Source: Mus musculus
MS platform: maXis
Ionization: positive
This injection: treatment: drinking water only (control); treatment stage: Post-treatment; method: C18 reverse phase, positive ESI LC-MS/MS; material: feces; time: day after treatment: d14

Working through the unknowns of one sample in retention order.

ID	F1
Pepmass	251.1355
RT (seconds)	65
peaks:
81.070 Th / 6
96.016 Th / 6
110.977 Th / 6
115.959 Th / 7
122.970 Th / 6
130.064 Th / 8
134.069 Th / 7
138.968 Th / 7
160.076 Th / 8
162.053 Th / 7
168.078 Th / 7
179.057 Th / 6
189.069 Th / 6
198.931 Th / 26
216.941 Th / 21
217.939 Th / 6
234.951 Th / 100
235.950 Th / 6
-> Ion formula probably C11H20N2NaO3+. This ion alone may not settle the call. Much of the strong signal is not assigned to this ion.

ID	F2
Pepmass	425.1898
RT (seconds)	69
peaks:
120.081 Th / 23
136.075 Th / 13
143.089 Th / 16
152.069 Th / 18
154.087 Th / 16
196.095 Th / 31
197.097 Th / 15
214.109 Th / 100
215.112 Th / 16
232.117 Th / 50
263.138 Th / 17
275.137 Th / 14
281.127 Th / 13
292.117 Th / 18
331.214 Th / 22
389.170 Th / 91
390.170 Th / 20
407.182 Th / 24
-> Precursor loses 2 H2O to 389.170, C6H10O5 to 263.138. C20H29N2O8+; most likely C20H28N2O8 as [M+H]+. No structure assigned. Class: Carboxylic acids and derivatives. A better scan would help confirm this. (p = 0.91).
Ranked candidates for C20H28N2O8 [M+H]+: O=C(O)C(Cc1ccccc1)NC(=O)C1CCCN1CC(=O)C(O)C(O)C(O)CO (in silico) 0.16 | O=C(O)C(Cc1ccccc1)NC(=O)C1CCCN1CC1(O)OC(CO)C(O)C1O (in silico) 0.06 | something else 0.78

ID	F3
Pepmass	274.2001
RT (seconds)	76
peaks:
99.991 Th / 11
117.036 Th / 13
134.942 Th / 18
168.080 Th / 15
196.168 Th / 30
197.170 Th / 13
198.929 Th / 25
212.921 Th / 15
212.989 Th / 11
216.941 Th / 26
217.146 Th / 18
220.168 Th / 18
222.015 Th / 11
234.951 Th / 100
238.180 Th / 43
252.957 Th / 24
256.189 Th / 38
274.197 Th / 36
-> Precursor loses H2O to 256.189, 2 H2O to 238.180, 3 H2O to 220.168. Ion formula probably C14H28NO4+. A better scan would help confirm this. Much of the strong signal is not assigned to this ion.

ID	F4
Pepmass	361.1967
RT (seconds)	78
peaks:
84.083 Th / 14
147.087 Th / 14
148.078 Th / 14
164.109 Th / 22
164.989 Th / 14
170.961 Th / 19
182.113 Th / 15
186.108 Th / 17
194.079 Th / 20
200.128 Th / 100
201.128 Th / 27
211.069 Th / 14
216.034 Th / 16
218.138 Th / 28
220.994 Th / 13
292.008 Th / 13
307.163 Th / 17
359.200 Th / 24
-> Precursor loses 3 H2O to 307.163. Composition C16H29N2O7+; not identified further. A better scan would help confirm this.

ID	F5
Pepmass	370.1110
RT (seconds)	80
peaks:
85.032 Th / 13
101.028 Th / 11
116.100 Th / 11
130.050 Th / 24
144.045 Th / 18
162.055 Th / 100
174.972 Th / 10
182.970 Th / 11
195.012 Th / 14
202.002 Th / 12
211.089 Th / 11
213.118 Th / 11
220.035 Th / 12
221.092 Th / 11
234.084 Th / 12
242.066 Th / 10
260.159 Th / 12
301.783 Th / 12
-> Ion formula probably C16H20NO9+. A better scan would help confirm this.

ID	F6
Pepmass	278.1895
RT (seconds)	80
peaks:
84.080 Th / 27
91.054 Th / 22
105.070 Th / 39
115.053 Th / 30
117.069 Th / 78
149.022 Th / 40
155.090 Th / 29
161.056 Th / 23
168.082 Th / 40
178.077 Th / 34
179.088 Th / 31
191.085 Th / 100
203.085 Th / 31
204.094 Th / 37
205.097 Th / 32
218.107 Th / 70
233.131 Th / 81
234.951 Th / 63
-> Precursor loses C2H7N to 233.131. Composition C20H24N+; not identified further.

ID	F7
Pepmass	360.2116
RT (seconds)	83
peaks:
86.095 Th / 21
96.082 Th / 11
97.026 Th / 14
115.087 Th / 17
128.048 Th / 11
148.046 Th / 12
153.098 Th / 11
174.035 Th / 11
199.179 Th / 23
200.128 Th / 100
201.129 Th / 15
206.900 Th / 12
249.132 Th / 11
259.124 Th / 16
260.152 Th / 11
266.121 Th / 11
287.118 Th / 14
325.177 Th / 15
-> Fragments with one fitting formula: 115.087 C5H11N2O+. No formula scored well. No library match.

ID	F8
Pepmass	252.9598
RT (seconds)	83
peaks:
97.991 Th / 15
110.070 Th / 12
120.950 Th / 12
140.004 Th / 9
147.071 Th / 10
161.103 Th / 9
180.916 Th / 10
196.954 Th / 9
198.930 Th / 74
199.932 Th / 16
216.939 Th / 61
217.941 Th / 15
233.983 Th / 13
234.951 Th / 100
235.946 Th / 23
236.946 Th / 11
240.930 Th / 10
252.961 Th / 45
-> Likely inorganic or metal-containing ion. A better scan would help confirm this. (p = 0.78)

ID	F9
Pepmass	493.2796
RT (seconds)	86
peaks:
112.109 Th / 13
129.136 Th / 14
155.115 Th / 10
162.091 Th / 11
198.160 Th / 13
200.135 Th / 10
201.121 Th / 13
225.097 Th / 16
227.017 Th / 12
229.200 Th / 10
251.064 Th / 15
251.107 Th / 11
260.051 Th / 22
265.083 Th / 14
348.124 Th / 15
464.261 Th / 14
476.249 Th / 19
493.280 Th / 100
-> Ion formula probably C28H37N4O4+. This spectrum alone may not be enough to confirm it.

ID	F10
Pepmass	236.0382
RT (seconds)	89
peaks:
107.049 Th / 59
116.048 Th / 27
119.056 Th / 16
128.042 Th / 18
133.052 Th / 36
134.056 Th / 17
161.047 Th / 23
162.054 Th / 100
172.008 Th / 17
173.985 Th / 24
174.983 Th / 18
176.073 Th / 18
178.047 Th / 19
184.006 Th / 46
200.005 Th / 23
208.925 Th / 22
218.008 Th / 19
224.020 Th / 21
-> Ranked ion formulas (unconfirmed): C11H10NO3S+ (score 0.29, explains 40%). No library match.

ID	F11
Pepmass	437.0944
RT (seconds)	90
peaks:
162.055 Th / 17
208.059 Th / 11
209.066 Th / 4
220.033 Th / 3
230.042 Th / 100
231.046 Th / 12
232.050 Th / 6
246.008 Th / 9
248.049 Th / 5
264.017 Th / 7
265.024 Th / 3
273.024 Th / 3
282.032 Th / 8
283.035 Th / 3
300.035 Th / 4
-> Ion formula probably C20H18N2NaO8+. (p = 0.87)

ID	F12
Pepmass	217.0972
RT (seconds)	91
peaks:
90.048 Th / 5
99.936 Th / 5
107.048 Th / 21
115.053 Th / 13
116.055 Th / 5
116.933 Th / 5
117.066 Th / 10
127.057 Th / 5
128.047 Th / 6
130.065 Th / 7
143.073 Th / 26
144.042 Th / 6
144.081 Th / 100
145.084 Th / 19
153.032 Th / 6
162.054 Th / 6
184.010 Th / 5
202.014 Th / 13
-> Fragments: 144.081 C10H10N+, 115.053 C9H7+, 107.048 C7H7O+. C12H13N2O2+; most likely C12H12N2O2 as [M+H]+. No structure assigned. (p = 0.82)

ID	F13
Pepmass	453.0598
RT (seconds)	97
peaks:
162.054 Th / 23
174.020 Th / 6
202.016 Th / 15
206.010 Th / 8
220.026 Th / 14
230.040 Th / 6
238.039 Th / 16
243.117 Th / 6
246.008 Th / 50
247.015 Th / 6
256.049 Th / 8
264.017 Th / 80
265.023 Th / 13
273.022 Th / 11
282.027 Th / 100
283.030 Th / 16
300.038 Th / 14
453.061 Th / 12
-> Ranked ion formulas (unconfirmed): C18H17N2O10S+ (score 0.29, explains 97%). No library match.

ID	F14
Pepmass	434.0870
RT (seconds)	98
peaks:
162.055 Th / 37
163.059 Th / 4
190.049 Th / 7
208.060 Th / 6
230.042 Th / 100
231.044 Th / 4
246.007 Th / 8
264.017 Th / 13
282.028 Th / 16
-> Ranked ion formulas (unconfirmed): C15H20N3O10S+ (score 0.28, explains 100%). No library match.

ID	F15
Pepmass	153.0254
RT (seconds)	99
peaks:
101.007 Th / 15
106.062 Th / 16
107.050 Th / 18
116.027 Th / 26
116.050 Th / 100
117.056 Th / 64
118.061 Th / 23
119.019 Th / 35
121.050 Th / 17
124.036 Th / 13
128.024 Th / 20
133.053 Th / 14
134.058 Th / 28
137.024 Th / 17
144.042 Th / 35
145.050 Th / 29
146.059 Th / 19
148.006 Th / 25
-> Fragments with one fitting formula: 107.050 C7H7O+. No formula scored well. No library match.

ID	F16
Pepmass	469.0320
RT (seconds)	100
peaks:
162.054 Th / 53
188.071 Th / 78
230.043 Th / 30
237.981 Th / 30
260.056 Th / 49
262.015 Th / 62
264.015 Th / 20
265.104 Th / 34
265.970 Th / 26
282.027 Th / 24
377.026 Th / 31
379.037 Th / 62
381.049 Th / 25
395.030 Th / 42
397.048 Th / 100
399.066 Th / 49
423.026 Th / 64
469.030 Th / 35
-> Precursor loses CH2O2 to 423.026, C2H2O3 to 395.030. No formula scored well. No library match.

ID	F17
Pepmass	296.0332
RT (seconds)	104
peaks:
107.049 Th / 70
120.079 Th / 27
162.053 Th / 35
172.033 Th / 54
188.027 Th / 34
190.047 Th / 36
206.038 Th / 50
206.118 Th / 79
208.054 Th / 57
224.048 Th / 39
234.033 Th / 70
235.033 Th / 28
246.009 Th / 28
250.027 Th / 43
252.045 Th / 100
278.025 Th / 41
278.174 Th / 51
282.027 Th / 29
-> Precursor loses CH2O2 to 250.027. No formula scored well. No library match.

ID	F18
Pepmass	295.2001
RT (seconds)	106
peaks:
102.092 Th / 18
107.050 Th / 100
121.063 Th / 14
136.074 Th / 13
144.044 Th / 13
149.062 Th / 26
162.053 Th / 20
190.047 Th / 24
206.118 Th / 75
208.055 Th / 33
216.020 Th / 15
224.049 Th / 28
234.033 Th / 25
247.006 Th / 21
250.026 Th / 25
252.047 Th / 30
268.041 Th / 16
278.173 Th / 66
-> Precursor loses NH3 to 278.173. Assigned ions: 206.118 C12H16NO2+, 107.050 C7H7O+. Ion formula probably C16H27N2O3+. Much of the strong signal is not assigned to this ion.

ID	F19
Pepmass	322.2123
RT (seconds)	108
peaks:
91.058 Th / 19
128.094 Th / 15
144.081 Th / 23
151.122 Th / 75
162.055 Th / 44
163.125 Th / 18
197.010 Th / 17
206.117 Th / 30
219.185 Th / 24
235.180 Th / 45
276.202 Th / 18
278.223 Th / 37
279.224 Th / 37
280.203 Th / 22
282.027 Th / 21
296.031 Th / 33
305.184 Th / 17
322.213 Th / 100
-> Precursor loses C2H2O to 280.203, CO2 to 278.223. Fragments: 235.180 C14H23N2O+, 151.122 C9H15N2+. Ion formula probably C17H28N3O3+.

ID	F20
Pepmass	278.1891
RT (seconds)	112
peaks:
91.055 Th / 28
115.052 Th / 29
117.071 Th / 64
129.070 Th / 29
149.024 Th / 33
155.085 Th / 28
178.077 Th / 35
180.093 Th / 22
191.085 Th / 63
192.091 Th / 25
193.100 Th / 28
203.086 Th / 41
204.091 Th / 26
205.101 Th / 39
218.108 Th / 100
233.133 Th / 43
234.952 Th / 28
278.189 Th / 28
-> Composition C20H24N+; not identified further. A better scan would help confirm this. Much of the strong signal is not assigned to this ion.

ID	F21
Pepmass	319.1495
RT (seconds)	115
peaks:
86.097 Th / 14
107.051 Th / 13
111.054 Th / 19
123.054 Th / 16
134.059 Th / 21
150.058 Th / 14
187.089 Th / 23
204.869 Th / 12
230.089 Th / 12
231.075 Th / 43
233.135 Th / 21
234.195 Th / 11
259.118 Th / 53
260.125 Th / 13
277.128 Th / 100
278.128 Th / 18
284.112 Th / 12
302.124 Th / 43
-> Precursor loses NH3 to 302.124, H2O + NH3 to 284.112. Ion formula probably C14H19N6O3+. A better scan would help confirm this. (p = 0.58)

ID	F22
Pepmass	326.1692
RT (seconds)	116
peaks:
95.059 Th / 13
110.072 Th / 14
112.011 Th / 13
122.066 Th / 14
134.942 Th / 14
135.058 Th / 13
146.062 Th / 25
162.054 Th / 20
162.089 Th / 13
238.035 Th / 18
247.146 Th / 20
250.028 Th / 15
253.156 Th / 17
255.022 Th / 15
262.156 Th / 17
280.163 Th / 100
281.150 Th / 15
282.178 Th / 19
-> Precursor loses CO2 to 282.178, CH2O2 to 280.163. Ranked ion formulas (unconfirmed): C15H24N3O5+ (score 0.13, explains 54%). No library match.

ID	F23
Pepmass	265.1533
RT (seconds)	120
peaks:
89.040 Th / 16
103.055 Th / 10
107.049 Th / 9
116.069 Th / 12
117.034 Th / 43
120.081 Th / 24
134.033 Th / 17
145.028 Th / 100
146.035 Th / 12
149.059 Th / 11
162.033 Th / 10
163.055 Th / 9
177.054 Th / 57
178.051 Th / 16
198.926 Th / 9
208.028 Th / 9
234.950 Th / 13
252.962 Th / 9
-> Likely Feruloylputrescine, COc1cc(C=CC(=O)NCCCCN)ccc1O or a close isomer (C14H20N2O3, [M+H]+). Class: Cinnamic acids and derivatives. (p = 0.76).
Ranked candidates for C14H20N2O3 [M+H]+: Feruloylputrescine, COc1cc(C=CC(=O)NCCCCN)ccc1O 0.47 | COc1ccc(C=CC(=O)NCCCCN)cc1O 0.22 | something else 0.31

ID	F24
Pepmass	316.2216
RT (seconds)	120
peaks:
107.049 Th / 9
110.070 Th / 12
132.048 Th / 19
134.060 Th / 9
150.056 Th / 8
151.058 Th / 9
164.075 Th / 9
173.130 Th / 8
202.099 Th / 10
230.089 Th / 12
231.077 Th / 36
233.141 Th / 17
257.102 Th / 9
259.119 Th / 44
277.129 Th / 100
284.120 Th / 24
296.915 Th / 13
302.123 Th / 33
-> No formula scored well. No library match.

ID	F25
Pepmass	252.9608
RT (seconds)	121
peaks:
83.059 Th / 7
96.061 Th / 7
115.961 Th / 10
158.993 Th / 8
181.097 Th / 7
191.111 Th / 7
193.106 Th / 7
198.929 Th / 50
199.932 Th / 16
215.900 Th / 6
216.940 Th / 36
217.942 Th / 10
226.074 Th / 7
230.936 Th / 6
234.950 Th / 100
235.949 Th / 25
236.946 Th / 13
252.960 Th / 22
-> Likely inorganic or metal-containing ion. A better scan would help confirm this. (p = 0.76)
